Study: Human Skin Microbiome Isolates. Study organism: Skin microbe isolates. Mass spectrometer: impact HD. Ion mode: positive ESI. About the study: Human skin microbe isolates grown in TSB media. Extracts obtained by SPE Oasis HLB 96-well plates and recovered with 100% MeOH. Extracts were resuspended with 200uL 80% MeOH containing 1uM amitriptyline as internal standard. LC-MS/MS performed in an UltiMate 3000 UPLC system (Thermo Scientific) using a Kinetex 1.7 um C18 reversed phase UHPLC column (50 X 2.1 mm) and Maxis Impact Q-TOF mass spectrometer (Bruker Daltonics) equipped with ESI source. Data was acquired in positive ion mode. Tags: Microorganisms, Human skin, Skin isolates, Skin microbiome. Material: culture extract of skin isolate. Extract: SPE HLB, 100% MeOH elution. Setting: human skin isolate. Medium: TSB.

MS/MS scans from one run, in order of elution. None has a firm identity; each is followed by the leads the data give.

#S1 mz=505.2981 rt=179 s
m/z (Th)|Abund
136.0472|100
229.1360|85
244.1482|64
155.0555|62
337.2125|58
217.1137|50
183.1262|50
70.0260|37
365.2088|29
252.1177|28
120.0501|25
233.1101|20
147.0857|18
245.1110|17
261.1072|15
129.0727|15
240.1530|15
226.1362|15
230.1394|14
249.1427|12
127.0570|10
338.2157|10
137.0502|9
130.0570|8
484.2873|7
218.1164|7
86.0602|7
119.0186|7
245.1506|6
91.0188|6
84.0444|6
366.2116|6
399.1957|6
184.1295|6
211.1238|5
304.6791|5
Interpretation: Small ions: 86.0602 C4H8NO+, 84.0444 C4H6NO+.

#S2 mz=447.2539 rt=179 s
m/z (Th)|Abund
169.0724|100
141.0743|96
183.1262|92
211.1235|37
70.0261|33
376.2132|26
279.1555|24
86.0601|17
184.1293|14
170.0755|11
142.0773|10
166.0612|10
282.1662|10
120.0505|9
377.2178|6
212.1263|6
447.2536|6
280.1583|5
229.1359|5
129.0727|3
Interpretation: Small ions: 169.0724 C6H9N4O2+, 86.0601 C4H8NO+.

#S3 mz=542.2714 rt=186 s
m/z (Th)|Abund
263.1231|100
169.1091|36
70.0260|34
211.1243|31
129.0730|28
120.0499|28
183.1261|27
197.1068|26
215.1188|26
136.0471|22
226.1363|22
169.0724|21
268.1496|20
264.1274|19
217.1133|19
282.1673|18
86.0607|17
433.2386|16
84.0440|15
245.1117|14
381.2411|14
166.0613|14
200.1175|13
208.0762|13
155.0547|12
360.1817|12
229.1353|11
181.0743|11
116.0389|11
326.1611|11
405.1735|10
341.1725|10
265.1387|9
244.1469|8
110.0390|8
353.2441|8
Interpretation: Small ions: 169.0724 C6H9N4O2+, 84.0440 C4H6NO+.

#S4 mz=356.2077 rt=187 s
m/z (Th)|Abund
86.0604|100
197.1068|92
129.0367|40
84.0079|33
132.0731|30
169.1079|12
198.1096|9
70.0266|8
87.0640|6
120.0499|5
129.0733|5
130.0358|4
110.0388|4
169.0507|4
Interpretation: Small ions: 169.1079 C7H13N4O+, 86.0604 C4H8NO+, 84.0079 C3H2NO2+.

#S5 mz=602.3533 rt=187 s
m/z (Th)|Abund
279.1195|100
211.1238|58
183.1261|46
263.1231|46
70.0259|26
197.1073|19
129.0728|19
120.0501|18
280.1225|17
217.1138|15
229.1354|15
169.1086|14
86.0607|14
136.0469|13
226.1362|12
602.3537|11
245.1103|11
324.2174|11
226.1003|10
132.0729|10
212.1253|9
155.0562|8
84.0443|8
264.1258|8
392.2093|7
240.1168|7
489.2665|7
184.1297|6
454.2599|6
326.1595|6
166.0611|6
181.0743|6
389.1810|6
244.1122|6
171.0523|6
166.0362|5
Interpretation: Small ions: 169.1086 C7H13N4O+, 84.0443 C4H6NO+.

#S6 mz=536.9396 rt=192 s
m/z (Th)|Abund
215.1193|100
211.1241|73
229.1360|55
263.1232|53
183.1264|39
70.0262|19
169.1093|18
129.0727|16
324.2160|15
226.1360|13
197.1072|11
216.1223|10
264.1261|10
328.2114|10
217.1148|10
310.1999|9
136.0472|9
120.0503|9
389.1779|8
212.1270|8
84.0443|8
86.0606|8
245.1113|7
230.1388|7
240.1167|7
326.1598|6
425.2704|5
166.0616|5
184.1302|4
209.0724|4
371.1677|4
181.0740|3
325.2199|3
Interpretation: Small ions: 86.0606 C4H8NO+, 84.0443 C4H6NO+.

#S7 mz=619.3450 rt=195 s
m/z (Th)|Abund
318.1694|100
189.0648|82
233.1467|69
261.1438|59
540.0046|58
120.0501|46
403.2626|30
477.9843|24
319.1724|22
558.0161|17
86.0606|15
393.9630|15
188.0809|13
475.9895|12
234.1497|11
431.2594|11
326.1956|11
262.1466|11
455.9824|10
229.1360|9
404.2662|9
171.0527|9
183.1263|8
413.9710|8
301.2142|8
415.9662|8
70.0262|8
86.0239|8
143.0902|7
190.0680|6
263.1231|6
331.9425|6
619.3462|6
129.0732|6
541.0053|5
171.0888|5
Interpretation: Small ions: 86.0606 C4H8NO+, 86.0239 C3H4NO2+.

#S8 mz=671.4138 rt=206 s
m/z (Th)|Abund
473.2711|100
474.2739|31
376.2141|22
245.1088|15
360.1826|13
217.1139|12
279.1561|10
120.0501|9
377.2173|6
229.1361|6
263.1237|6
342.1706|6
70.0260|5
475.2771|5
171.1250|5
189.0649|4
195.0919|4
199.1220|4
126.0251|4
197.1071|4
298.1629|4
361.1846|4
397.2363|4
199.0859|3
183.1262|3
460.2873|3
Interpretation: Ion formula probably C35H55N6O7+. This spectrum alone may not be enough to confirm it.
Peaks: 473.2711: C20H37N6O7+ (loss of C15H18); 376.2141: C22H26N5O+; 360.1826: C21H22N5O+; 279.1561: C12H19N6O2+; 263.1237: C10H19N2O6+; 245.1088: C5H17N4O7+; 199.1220: C13H15N2+; 197.1071: C13H13N2+; 195.0919: C13H11N2+

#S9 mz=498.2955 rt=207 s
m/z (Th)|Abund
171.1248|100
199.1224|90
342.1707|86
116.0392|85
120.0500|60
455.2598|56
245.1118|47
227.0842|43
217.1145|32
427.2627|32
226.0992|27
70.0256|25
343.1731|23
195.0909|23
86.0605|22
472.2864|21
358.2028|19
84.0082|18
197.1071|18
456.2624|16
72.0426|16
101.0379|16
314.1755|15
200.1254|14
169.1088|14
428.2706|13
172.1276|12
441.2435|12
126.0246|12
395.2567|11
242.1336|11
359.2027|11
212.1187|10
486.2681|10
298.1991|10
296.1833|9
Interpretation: Small ions: 169.1088 C7H13N4O+, 86.0605 C4H8NO+, 84.0082 C3H2NO2+.

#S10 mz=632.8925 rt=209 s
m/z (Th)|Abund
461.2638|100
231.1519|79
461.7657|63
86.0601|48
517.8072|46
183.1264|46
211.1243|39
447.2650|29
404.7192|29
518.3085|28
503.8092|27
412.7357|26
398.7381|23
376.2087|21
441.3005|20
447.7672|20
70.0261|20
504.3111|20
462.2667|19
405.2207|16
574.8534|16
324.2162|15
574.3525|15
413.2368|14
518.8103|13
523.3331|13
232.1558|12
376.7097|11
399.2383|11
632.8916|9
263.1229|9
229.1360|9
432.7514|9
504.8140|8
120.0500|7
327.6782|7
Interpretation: Small ions: 86.0601 C4H8NO+.

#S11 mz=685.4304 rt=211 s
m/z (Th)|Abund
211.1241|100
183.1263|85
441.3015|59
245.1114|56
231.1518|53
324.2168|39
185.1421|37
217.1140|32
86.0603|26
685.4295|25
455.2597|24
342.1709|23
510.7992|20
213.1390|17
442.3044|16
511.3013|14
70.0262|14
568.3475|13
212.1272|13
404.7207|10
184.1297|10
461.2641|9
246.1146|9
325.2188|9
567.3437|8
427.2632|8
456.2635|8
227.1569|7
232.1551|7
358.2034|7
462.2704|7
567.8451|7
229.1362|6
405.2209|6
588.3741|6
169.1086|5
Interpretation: Small ions: 169.1086 C7H13N4O+, 86.0603 C4H8NO+.

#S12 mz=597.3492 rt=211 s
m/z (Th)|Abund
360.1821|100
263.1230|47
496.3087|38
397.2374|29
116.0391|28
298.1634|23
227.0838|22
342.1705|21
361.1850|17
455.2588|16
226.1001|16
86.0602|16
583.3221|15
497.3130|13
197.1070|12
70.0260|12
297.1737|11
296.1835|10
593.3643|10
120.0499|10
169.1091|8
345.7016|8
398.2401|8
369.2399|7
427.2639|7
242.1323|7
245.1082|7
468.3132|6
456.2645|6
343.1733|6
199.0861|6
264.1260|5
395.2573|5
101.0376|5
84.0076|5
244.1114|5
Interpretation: Small ions: 86.0602 C4H8NO+, 84.0076 C3H2NO2+.

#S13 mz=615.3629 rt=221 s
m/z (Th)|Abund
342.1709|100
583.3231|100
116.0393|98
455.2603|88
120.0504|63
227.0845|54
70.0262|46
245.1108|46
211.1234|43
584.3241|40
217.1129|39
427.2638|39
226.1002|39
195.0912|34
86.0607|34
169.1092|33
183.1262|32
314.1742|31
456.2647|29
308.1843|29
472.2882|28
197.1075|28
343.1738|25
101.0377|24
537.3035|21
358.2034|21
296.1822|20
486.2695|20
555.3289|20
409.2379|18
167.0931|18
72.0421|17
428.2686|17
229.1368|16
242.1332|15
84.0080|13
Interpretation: Small ions: 167.0931 C7H11N4O+, 84.0080 C3H2NO2+.

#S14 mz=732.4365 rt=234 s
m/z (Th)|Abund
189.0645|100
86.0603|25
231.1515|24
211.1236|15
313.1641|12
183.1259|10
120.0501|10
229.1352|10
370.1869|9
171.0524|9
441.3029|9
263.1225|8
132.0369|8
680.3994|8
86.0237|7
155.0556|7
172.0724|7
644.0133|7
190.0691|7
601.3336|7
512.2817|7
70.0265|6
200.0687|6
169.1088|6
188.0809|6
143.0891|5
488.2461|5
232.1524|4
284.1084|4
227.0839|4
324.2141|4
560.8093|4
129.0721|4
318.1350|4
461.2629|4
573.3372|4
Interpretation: Small ions: 169.1088 C7H13N4O+, 86.0603 C4H8NO+, 86.0237 C3H4NO2+.

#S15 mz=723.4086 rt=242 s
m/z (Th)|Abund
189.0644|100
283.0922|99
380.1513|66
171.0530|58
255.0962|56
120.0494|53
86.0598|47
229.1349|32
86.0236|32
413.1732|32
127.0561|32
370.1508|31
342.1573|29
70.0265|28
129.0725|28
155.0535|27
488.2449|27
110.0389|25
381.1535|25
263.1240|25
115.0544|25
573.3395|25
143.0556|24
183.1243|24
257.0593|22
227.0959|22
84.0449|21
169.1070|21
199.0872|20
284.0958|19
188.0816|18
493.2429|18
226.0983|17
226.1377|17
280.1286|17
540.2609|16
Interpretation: Small ions: 115.0544 C9H7+, 86.0598 C4H8NO+, 86.0236 C3H4NO2+, 84.0449 C4H6NO+. Possible markers: 84.0449 (glutamate or glutamine fragment).
